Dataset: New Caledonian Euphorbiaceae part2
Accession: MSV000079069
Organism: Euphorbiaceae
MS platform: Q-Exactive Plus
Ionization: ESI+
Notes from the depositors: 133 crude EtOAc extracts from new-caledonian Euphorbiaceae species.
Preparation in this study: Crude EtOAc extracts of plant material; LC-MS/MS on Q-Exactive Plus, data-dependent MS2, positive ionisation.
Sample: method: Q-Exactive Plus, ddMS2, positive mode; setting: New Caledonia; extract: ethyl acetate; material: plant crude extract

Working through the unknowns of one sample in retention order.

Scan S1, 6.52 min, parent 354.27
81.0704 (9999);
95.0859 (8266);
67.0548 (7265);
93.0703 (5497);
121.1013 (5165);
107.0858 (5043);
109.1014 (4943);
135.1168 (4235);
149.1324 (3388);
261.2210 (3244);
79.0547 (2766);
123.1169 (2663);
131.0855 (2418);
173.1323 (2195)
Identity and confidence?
Small ions: 149.1324 C11H17+, 135.1168 C10H15+, 131.0855 C10H11+, 123.1169 C9H15+, 109.1014 C8H13+, 107.0858 C8H11+, 95.0859 C7H11+, 93.0703 C7H9+, 81.0704 C6H9+, 79.0547 C6H7+, 67.0548 C5H7+.

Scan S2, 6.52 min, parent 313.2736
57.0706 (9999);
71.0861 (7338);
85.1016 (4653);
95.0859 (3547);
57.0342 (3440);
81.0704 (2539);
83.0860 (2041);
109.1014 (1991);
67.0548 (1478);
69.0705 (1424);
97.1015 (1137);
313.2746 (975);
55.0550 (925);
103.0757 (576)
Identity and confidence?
Small ions: 109.1014 C8H13+, 103.0757 C5H11O2+, 97.1015 C7H13+, 95.0859 C7H11+, 85.1016 C6H13+, 83.0860 C6H11+, 81.0704 C6H9+, 71.0861 C5H11+, 69.0705 C5H9+, 67.0548 C5H7+.

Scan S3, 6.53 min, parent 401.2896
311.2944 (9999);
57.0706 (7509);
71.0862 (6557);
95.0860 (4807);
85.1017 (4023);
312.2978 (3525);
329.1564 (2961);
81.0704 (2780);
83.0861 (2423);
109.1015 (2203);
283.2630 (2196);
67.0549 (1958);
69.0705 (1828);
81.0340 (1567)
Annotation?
Small ions: 109.1015 C8H13+, 95.0860 C7H11+, 85.1017 C6H13+, 83.0861 C6H11+, 81.0704 C6H9+, 81.0340 C5H5O+, 71.0862 C5H11+, 69.0705 C5H9+.

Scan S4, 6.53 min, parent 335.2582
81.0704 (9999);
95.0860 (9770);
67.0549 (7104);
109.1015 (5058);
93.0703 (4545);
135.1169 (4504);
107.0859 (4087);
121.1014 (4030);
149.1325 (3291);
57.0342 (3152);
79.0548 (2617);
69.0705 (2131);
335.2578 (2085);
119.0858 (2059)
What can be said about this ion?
Small ions: 149.1325 C11H17+, 135.1169 C10H15+, 119.0858 C9H11+, 109.1015 C8H13+, 107.0859 C8H11+, 95.0860 C7H11+, 93.0703 C7H9+, 81.0704 C6H9+, 79.0548 C6H7+, 69.0705 C5H9+.

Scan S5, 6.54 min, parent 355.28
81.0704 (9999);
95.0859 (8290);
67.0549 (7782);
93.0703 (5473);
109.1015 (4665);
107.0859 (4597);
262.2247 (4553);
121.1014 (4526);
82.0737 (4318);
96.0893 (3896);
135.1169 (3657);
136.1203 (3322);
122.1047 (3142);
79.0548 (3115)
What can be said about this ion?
Small ions: 135.1169 C10H15+, 109.1015 C8H13+, 107.0859 C8H11+, 95.0859 C7H11+, 93.0703 C7H9+, 81.0704 C6H9+, 79.0548 C6H7+, 67.0549 C5H7+.

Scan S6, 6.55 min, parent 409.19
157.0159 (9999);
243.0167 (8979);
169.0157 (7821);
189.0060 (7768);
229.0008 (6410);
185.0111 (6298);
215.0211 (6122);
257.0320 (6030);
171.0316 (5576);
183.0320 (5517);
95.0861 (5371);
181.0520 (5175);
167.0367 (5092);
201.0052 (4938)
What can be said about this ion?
Likely metal adduct ion. (p = 0.54)

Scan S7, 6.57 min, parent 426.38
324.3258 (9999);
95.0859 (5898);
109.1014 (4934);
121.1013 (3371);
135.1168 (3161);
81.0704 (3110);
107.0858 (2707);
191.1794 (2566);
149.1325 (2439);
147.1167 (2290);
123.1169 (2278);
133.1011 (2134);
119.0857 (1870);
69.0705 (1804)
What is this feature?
Small ions: 149.1325 C11H17+, 147.1167 C11H15+, 135.1168 C10H15+, 133.1011 C10H13+, 123.1169 C9H15+, 119.0857 C9H11+, 109.1014 C8H13+, 107.0858 C8H11+, 95.0859 C7H11+, 81.0704 C6H9+, 69.0705 C5H9+.

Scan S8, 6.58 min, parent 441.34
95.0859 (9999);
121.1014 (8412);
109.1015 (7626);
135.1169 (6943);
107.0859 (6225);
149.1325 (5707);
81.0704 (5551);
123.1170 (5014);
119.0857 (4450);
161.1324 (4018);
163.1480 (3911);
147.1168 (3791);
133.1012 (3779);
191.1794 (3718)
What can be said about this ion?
Small ions: 163.1480 C12H19+, 161.1324 C12H17+, 149.1325 C11H17+, 147.1168 C11H15+, 135.1169 C10H15+, 133.1012 C10H13+, 123.1170 C9H15+, 119.0857 C9H11+, 109.1015 C8H13+, 107.0859 C8H11+, 95.0859 C7H11+, 81.0704 C6H9+.

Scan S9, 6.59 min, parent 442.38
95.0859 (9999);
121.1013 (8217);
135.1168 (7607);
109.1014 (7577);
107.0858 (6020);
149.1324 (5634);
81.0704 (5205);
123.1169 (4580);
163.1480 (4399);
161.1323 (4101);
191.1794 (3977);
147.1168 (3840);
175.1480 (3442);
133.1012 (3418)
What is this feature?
Small ions: 163.1480 C12H19+, 161.1323 C12H17+, 149.1324 C11H17+, 147.1168 C11H15+, 135.1168 C10H15+, 133.1012 C10H13+, 123.1169 C9H15+, 109.1014 C8H13+, 107.0858 C8H11+, 95.0859 C7H11+, 81.0704 C6H9+.

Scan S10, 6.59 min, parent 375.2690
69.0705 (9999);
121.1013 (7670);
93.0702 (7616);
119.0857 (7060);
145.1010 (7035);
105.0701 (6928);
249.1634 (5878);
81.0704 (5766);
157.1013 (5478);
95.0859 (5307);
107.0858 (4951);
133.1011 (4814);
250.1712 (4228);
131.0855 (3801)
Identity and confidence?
Small ions: 157.1013 C12H13+, 145.1010 C11H13+, 133.1011 C10H13+, 131.0855 C10H11+, 119.0857 C9H11+, 107.0858 C8H11+, 105.0701 C8H9+, 95.0859 C7H11+, 93.0702 C7H9+, 81.0704 C6H9+, 69.0705 C5H9+.

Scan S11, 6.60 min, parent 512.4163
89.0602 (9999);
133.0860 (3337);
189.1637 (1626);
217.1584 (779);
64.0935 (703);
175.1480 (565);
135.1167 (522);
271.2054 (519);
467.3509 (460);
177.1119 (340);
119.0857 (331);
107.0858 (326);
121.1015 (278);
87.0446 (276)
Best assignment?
Small ions: 135.1167 C10H15+, 133.0860 C6H13O3+, 89.0602 C4H9O2+.

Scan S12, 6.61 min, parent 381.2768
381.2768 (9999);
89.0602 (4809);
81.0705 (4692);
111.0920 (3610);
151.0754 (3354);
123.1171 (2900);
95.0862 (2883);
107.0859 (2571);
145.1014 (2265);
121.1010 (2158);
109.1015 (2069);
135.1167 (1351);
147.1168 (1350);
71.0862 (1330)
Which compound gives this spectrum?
Small ions: 147.1168 C11H15+, 145.1014 C11H13+, 135.1167 C10H15+, 123.1171 C9H15+, 111.0920 C6H11N2+, 109.1015 C8H13+, 107.0859 C8H11+, 95.0862 C7H11+, 89.0602 C4H9O2+, 81.0705 C6H9+.

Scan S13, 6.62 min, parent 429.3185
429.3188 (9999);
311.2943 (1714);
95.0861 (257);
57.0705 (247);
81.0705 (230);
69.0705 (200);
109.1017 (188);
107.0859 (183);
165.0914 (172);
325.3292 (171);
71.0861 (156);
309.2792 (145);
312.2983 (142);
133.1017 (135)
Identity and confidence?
Small ions: 165.0914 C10H13O2+, 133.1017 C10H13+, 109.1017 C8H13+, 107.0859 C8H11+, 95.0861 C7H11+, 81.0705 C6H9+, 71.0861 C5H11+, 69.0705 C5H9+.

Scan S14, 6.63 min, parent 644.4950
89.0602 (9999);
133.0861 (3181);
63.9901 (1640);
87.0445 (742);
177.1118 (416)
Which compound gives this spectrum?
Small ions: 133.0861 C6H13O3+, 89.0602 C4H9O2+, 87.0445 C4H7O2+.

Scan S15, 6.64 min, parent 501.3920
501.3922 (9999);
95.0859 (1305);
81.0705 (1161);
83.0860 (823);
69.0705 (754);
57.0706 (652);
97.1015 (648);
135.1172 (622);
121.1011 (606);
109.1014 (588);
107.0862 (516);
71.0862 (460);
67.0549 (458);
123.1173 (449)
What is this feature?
Small ions: 135.1172 C10H15+, 123.1173 C9H15+, 109.1014 C8H13+, 107.0862 C8H11+, 97.1015 C7H13+, 95.0859 C7H11+, 83.0860 C6H11+, 81.0705 C6H9+, 71.0862 C5H11+, 69.0705 C5H9+.

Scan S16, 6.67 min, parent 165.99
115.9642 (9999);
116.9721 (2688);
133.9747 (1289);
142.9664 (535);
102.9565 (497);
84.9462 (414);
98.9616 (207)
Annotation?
Likely inorganic or metal-containing ion. (p = 0.80)

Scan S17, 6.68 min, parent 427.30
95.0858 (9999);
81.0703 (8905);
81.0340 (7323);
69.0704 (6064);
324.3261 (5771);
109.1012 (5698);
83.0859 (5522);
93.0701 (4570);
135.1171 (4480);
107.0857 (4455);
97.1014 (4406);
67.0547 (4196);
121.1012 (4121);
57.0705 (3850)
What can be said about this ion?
Small ions: 135.1171 C10H15+, 109.1012 C8H13+, 107.0857 C8H11+, 97.1014 C7H13+, 95.0858 C7H11+, 93.0701 C7H9+, 83.0859 C6H11+, 81.0703 C6H9+, 81.0340 C5H5O+, 69.0704 C5H9+, 67.0547 C5H7+.

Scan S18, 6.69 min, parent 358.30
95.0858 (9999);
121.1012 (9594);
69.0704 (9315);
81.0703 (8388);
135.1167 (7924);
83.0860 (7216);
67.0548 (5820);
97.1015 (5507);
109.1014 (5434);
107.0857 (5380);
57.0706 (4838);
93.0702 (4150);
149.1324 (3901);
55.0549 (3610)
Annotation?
Small ions: 149.1324 C11H17+, 135.1167 C10H15+, 109.1014 C8H13+, 107.0857 C8H11+, 97.1015 C7H13+, 95.0858 C7H11+, 93.0702 C7H9+, 83.0860 C6H11+, 81.0703 C6H9+, 69.0704 C5H9+, 67.0548 C5H7+.

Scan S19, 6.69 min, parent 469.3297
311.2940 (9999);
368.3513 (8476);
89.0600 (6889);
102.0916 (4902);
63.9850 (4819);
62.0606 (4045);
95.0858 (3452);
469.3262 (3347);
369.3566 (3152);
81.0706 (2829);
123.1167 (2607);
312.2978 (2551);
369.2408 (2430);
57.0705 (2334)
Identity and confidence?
Small ions: 123.1167 C9H15+, 102.0916 C5H12NO+, 95.0858 C7H11+, 89.0600 C4H9O2+, 62.0606 C2H8NO+.

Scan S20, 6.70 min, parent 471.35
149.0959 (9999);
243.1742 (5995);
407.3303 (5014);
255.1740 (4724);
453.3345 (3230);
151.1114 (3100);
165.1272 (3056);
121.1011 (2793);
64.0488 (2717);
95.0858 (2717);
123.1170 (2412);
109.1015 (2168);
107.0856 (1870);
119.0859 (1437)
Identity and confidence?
Small ions: 165.1272 C11H17O+, 149.0959 C10H13O+, 123.1170 C9H15+, 119.0859 C9H11+, 109.1015 C8H13+, 107.0856 C8H11+, 95.0858 C7H11+.

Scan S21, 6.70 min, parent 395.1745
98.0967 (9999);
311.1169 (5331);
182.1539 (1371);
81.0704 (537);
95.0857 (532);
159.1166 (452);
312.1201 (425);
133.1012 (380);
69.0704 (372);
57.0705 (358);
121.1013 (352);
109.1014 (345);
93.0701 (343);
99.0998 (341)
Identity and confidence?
Small ions: 98.0967 C6H12N+, 95.0857 C7H11+, 81.0704 C6H9+.

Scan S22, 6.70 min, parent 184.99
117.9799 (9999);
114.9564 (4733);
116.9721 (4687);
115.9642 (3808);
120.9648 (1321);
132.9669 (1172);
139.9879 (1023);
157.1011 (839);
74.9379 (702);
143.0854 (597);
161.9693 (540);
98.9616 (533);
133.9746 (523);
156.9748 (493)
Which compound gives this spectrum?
Likely inorganic or metal-containing ion. (p = 0.80)

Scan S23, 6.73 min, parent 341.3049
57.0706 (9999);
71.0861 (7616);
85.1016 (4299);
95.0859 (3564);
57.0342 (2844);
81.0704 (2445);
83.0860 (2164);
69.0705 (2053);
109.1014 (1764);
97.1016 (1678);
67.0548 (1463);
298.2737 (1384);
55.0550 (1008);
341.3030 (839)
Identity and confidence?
Small ions: 109.1014 C8H13+, 97.1016 C7H13+, 95.0859 C7H11+, 85.1016 C6H13+, 83.0860 C6H11+, 81.0704 C6H9+, 71.0861 C5H11+, 69.0705 C5H9+, 67.0548 C5H7+.

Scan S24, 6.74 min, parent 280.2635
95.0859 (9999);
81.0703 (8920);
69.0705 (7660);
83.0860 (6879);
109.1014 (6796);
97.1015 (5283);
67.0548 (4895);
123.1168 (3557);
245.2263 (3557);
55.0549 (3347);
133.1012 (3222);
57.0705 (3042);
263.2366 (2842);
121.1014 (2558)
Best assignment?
Small ions: 123.1168 C9H15+, 109.1014 C8H13+, 97.1015 C7H13+, 95.0859 C7H11+, 83.0860 C6H11+, 81.0703 C6H9+, 69.0705 C5H9+, 67.0548 C5H7+.

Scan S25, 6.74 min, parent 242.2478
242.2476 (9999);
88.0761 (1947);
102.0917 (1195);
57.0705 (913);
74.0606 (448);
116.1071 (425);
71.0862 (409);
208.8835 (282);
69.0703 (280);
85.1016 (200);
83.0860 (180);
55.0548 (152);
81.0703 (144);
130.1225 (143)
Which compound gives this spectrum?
Small ions: 130.1225 C7H16NO+, 116.1071 C6H14NO+, 102.0917 C5H12NO+, 88.0761 C4H10NO+, 85.1016 C6H13+, 83.0860 C6H11+, 74.0606 C3H8NO+, 71.0862 C5H11+, 69.0703 C5H9+, 55.0548 C4H7+.

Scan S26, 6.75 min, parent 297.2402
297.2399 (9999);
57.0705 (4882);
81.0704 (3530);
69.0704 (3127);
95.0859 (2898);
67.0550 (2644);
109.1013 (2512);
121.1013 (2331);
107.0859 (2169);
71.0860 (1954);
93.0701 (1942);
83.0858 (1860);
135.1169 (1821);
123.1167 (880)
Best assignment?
Small ions: 95.0859 C7H11+, 93.0701 C7H9+, 83.0858 C6H11+, 81.0704 C6H9+, 71.0860 C5H11+, 69.0704 C5H9+.

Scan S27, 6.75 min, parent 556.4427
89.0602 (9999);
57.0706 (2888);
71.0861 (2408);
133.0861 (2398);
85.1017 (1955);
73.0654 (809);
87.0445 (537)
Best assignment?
Small ions: 133.0861 C6H13O3+, 89.0602 C4H9O2+, 87.0445 C4H7O2+, 85.1017 C6H13+, 73.0654 C4H9O+, 71.0861 C5H11+.

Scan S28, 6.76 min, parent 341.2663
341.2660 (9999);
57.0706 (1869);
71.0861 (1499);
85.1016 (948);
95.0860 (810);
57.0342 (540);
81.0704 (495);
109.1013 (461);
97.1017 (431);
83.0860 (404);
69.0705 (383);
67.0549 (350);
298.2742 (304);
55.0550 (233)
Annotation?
Small ions: 109.1013 C8H13+, 97.1017 C7H13+, 95.0860 C7H11+, 85.1016 C6H13+, 83.0860 C6H11+, 81.0704 C6H9+, 71.0861 C5H11+, 69.0705 C5H9+.

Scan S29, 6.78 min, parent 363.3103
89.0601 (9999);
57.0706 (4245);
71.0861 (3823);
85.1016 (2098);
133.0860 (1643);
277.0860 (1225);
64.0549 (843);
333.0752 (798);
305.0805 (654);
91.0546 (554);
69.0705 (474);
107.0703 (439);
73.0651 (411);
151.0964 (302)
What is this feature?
Small ions: 133.0860 C6H13O3+, 91.0546 C7H7+, 89.0601 C4H9O2+, 85.1016 C6H13+, 71.0861 C5H11+.
